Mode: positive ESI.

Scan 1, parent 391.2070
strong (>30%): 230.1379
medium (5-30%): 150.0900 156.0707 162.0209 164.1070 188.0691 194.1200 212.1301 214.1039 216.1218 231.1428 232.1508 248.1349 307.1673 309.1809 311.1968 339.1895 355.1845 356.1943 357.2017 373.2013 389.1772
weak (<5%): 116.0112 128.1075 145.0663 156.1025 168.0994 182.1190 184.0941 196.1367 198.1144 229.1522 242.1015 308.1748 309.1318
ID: C17H31N2O8+; most likely C17H30N2O8 as [M+H]+. No structure assigned. Likely class: Carboxylic acids and derivatives. Retention 0.9 min.
Fragment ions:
- m/z 355.1845 C17H27N2O6+ (2 H2O lost)
- m/z 311.1968 C16H27N2O4+ (CH4O4 lost)
- m/z 309.1809 C16H25N2O4+ (CH6O4 lost)
- m/z 242.1015 C11H16NO5+
- m/z 230.1379 C11H20NO4+
- m/z 216.1218 C10H18NO4+
- m/z 212.1301 C14H16N2+•
- m/z 188.0691 C11H10NO2+
- m/z 164.1070 C10H14NO+
- m/z 156.1025 C8H14NO2+
- m/z 150.0900 C9H12NO+
Chance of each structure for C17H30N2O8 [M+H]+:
- CC(C)CC(NCC(=O)C(O)C(O)C(O)CO)C(=O)N1CCCC1C(=O)O (in silico), p=0.17
- CCC(C)C(NCC(=O)C(O)C(O)C(O)CO)C(=O)N1CCCC1C(=O)O (in silico), p=0.03
- none of these, p=0.80

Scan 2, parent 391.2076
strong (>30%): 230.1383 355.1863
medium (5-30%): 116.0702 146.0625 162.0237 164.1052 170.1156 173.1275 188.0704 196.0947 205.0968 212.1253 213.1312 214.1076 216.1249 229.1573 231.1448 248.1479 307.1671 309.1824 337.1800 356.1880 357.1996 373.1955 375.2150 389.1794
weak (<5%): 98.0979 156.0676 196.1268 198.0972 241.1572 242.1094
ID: C17H31N2O8+; most likely C17H30N2O8 as [M+H]+. No structure assigned. Likely class: Carboxylic acids and derivatives. Retention 0.9 min.
Fragment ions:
- m/z 373.1955 C17H29N2O7+ (H2O lost)
- m/z 355.1863 C17H27N2O6+ (2 H2O lost)
- m/z 309.1824 C16H25N2O4+ (CH6O4 lost)
- m/z 248.1479 C11H22NO5+
- m/z 230.1383 C11H20NO4+
- m/z 229.1573 C16H21O+
- m/z 214.1076 C10H16NO4+
- m/z 205.0968 C11H13N2O2+
- m/z 198.0972 C6H16NO6+
- m/z 188.0704 C11H10NO2+
- m/z 173.1275 C8H17N2O2+
- m/z 116.0702 C5H10NO2+
Chance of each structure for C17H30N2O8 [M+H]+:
- CC(C)CC(NCC(=O)C(O)C(O)C(O)CO)C(=O)N1CCCC1C(=O)O (in silico), p=0.17
- CCC(C)C(NCC(=O)C(O)C(O)C(O)CO)C(=O)N1CCCC1C(=O)O (in silico), p=0.03
- none of these, p=0.80

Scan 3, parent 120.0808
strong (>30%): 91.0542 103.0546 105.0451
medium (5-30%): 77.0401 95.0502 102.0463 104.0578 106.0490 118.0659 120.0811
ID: The ion is C8H10N+. A better scan would help confirm this. Retention 0.5 min.

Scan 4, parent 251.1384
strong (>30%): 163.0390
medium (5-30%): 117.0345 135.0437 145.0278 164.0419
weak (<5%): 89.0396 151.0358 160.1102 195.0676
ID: [M+H]+ of C13H18N2O3, probably Caffeoyl putrescin, NCCCCNC(=O)C=Cc1ccc(O)c(O)c1. Likely class: Cinnamic acids and derivatives. Retention 0.7 min.
Fragment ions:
- m/z 163.0390 C9H7O3+ caffeoyl acylium
- m/z 135.0437 C8H7O2+ (piece *C=Cc1ccc(O)c(O)c1)
Chance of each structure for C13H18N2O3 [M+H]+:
- Caffeoyl putrescin, NCCCCNC(=O)C=Cc1ccc(O)c(O)c1, p=0.88
- none of these, p=0.12

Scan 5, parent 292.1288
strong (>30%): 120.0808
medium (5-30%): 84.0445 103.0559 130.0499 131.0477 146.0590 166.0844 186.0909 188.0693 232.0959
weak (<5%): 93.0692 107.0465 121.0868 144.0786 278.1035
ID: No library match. Tentative formulas, best first: C14H18N3O4+ (score 0.39, explains 81%). Fragments with one fitting formula: 130.0499 C5H8NO3+, 120.0808 C8H10N+, 84.0445 C4H6NO+. Possible markers: 120.0808 (phenylalanine immonium). Retention 1.3 min.

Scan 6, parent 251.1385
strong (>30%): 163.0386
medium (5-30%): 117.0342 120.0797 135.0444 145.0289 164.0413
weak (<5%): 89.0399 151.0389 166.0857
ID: [M+H]+ of C13H18N2O3, probably Caffeoyl putrescin, NCCCCNC(=O)C=Cc1ccc(O)c(O)c1. Likely class: Cinnamic acids and derivatives. Retention 0.7 min.
Fragment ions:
- m/z 163.0386 C9H7O3+ caffeoyl acylium
- m/z 151.0389 C8H7O3+
- m/z 135.0444 C8H7O2+ (piece *C=Cc1ccc(O)c(O)c1)
- m/z 120.0797 C8H10N+
- m/z 117.0342 C8H5O+
Chance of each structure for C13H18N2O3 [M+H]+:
- Caffeoyl putrescin, NCCCCNC(=O)C=Cc1ccc(O)c(O)c1, p=0.86
- none of these, p=0.14

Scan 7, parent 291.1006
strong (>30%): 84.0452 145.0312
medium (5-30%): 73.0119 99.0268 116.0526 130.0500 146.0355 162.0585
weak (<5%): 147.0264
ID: Tentatively CC=CSCC(NC(=O)CCC(N)C(=O)O)C(=O)O (C11H18N2O5S, [M+H]+). Likely class: Carboxylic acids and derivatives. Retention 1.1 min.
Fragment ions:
- m/z 162.0585 C6H12NO2S+
- m/z 147.0264 C9H7S+
- m/z 145.0312 C6H9O2S+
- m/z 130.0500 C5H8NO3+
- m/z 116.0526 C5H10NS+
- m/z 99.0268 C5H7S+
- m/z 84.0452 C4H6NO+
Chance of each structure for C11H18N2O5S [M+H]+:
- CC=CSCC(NC(=O)CCC(N)C(=O)O)C(=O)O, p=0.65
- none of these, p=0.35

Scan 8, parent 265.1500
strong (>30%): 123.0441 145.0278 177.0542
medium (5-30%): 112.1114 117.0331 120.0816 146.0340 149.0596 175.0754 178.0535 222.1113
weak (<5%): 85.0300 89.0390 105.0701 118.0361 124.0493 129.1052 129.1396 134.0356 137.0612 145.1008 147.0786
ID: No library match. Formula: undetermined. Fragments with one fitting formula: 120.0816 C8H10N+, 112.1114 C7H14N+. Possible markers: 120.0816 (phenylalanine immonium). Retention 1.7 min.

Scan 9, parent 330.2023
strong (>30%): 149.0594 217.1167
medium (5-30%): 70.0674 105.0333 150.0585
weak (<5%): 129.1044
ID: Tentative composition C20H28NO3+. The call may need more than this one scan. Retention 1.0 min.
Fragment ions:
- m/z 149.0594 C9H9O2+
- m/z 105.0333 C7H5O+

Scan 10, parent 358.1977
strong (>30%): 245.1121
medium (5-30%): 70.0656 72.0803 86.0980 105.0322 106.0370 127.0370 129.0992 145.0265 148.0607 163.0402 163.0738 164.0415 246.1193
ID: Tentative composition C16H28N3O6+. The call may need more than this one scan. Retention 0.9 min.
Fragment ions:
- m/z 245.1121 C10H17N2O5+
- m/z 148.0607 C5H10NO4+
- m/z 105.0322 C7H5O+
- m/z 72.0803 C4H10N+
- m/z 70.0656 C4H8N+

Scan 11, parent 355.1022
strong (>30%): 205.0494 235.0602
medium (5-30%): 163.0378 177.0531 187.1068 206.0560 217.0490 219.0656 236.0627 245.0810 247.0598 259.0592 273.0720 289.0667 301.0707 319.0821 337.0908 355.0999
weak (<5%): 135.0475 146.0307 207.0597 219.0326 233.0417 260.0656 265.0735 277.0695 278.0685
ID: [M+H]+ of C16H18O9; a weak lead is Biflorin, Cc1cc(=O)c2c(O)c(C3OC(CO)C(O)C(O)C3O)c(O)cc2o1 or something close to it. Retention 1.7 min.
Fragment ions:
- m/z 355.0999 C16H19O9+ (precursor)
- m/z 337.0908 C16H17O8+ (H2O lost)
- m/z 319.0821 C16H15O7+ (2 H2O lost)
- m/z 301.0707 C16H13O6+ (3 H2O lost)
- m/z 277.0695 C14H13O6+ (C2H6O3 lost)
- m/z 259.0592 C14H11O5+ (C2H8O4 lost)
- m/z 247.0598 C13H11O5+
- m/z 245.0810 C14H13O4+
- m/z 235.0602 C12H11O5+
- m/z 219.0656 C12H11O4+
- m/z 217.0490 C12H9O4+
- m/z 206.0560 C11H10O4+•
- m/z 205.0494 C11H9O4+
- m/z 177.0531 C10H9O3+
- m/z 163.0378 C9H7O3+
Chance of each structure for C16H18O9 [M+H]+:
- Biflorin, Cc1cc(=O)c2c(O)c(C3OC(CO)C(O)C(O)C3O)c(O)cc2o1, p=0.37
- Isobiflorin, Cc1cc(=O)c2c(O)cc(O)c(C3OC(CO)C(O)C(O)C3O)c2o1, p=0.21
- none of these, p=0.42

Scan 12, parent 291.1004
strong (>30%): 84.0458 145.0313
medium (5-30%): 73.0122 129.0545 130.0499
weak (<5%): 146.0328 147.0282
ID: [M+H]+ of C11H18N2O5S, probably Glutamyl-S-allylcysteine, C=CCSCC(NC(=O)CCC(N)C(=O)O)C(=O)O. Likely class: Carboxylic acids and derivatives. Retention 0.7 min.
Fragment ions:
- m/z 145.0313 C6H9O2S+ (piece *C(CSCC=C)C(=O)O)
- m/z 130.0499 C5H8NO3+ (piece *C(=O)CCC(N)C(=O)O)
- m/z 129.0545 C6H9O3+
Chance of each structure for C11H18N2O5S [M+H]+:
- Glutamyl-S-allylcysteine, C=CCSCC(NC(=O)CCC(N)C(=O)O)C(=O)O, p=0.83
- none of these, p=0.17

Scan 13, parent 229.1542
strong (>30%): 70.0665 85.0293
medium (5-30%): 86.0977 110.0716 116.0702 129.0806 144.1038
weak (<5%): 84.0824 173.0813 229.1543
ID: C11H21N2O3+; most likely C11H20N2O3 as [M+H]+. No structure assigned. Likely class: Carboxylic acids and derivatives. A better scan would help confirm this. Retention 0.7 min.
Fragment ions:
- m/z 229.1543 C11H21N2O3+ (precursor)
- m/z 116.0702 C5H10NO2+
- m/z 85.0293 C4H5O2+
Chance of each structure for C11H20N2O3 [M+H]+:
- Leucylproline, CC(C)CC(N)C(=O)N1CCCC1C(=O)O, p=0.17
- H-Ile-Pro-OH, CCC(C)C(N)C(=O)N1CCCC1C(=O)O, p=0.07
- none of these, p=0.76

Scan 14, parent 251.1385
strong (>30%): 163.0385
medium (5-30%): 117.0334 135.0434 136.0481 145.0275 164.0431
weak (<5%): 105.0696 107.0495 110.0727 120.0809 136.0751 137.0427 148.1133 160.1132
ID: [M+H]+ of C13H18N2O3, probably Caffeoyl putrescin, NCCCCNC(=O)C=Cc1ccc(O)c(O)c1. Likely class: Cinnamic acids and derivatives. Retention 0.6 min.
Fragment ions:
- m/z 163.0385 C9H7O3+ caffeoyl acylium
- m/z 135.0434 C8H7O2+ (piece *C=Cc1ccc(O)c(O)c1)
- m/z 117.0334 C8H5O+
Chance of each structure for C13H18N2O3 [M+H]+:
- Caffeoyl putrescin, NCCCCNC(=O)C=Cc1ccc(O)c(O)c1, p=0.87
- none of these, p=0.13

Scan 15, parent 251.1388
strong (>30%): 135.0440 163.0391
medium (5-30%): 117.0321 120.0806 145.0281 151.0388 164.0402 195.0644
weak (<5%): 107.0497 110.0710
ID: [M+H]+ of C13H18N2O3, probably Caffeoyl putrescin, NCCCCNC(=O)C=Cc1ccc(O)c(O)c1. Likely class: Cinnamic acids and derivatives. Retention 0.7 min.
Fragment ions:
- m/z 163.0391 C9H7O3+ caffeoyl acylium
- m/z 151.0388 C8H7O3+
- m/z 135.0440 C8H7O2+ (piece *C=Cc1ccc(O)c(O)c1)
- m/z 120.0806 C8H10N+
- m/z 117.0321 C8H5O+
- m/z 107.0497 C7H7O+
Chance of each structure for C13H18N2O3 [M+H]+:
- Caffeoyl putrescin, NCCCCNC(=O)C=Cc1ccc(O)c(O)c1, p=0.87
- none of these, p=0.13

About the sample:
Source given for the study: food metagenome
Acquired on: maXis
Extract: ethanol
Material: chicken from butter chicken dish, Indian
Method: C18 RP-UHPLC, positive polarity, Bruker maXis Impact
Project: GFOP - Food - Plate5 meat
